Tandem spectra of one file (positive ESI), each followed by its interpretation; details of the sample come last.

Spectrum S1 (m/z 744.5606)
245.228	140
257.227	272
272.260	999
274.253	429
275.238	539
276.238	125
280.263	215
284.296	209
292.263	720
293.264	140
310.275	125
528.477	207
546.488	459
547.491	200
The ion is C41H78NO10+. Class: Sphingolipids. Confidence 0.92. Observed at 8.7 min.
Peak formulas, by exact mass: 257.227 C19H29+; 274.253 C19H32N+; 275.238 C19H31O+; 280.263 C18H34NO+; 284.296 C18H38NO+; 292.263 C19H34NO+; 310.275 C19H36NO2+; 546.488 C35H64NO3+ (C6H14O7 lost)

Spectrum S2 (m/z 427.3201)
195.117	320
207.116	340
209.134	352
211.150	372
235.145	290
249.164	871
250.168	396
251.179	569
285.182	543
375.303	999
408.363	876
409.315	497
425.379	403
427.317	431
The ion is C28H43O3+. Observed at 8.8 min.

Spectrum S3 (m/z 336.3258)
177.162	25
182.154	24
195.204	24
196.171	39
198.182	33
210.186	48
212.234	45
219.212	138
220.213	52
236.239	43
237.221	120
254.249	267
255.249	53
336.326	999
The ion is C22H42NO+. This scan alone may not settle the call. Observed at 8.7 min.

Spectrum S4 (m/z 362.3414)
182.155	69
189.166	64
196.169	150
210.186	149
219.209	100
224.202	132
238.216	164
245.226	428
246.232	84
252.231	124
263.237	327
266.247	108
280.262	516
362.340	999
A weak lead: FA 18:2 amide of cyclohexylamine, C24H43NO, [M+H]+. Confidence 0.52. Observed at 8.8 min.
Peak formulas, by exact mass: 196.169 C12H22NO+ (C12H22 lost); 210.186 C13H24NO+ (C11H20 lost); 219.209 C16H27+ (C8H17NO lost); 238.216 C15H28NO+ (C9H16 lost); 245.226 C18H29+ (C6H15NO lost); 252.231 C16H30NO+ (C8H14 lost); 263.237 C18H31O+ (C6H13N lost); 266.247 C17H32NO+ (C7H12 lost); 280.262 C18H34NO+ (C6H10 lost); 362.340 precursor

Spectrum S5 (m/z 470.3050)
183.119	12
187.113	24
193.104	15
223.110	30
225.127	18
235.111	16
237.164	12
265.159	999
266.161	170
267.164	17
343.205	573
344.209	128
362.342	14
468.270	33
Ion formula probably C32H40NO2+. Confidence 0.54. Observed at 8.6 min.
Peak formulas, by exact mass: 265.159 C19H21O+; 343.205 C25H27O+ (C7H13NO lost)

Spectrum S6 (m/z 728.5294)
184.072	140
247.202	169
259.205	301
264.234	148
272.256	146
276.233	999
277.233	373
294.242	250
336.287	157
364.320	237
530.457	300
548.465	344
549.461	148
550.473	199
Probably HexCer 34:3;O4, C40H73NO10, as [M+H]+. Confidence 0.74. Observed at 8.6 min.
Peak formulas, by exact mass: 184.072 C9H12O4+•; 259.205 C18H27O+; 276.233 C18H30NO+; 294.242 C18H32NO2+; 364.320 C23H42NO2+; 530.457 C34H60NO3+ (C6H14O7 lost); 550.473 C38H62O2+•

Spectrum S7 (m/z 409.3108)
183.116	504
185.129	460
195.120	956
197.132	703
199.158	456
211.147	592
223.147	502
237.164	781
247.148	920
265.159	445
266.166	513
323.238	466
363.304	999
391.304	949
Ion formula probably C28H41O2+. Observed at 8.8 min.

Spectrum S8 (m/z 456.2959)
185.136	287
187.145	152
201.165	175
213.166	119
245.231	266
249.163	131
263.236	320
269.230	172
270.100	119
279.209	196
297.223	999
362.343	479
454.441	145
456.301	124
Ion formula probably C24H42NO7+. Observed at 8.7 min.

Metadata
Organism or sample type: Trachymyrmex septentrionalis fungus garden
Instrument: maXis
Sample metadata: material: fungus garden; method: C18 reversed phase, ESI, maXis Q-TOF; extract: dichloromethane/methanol
Study: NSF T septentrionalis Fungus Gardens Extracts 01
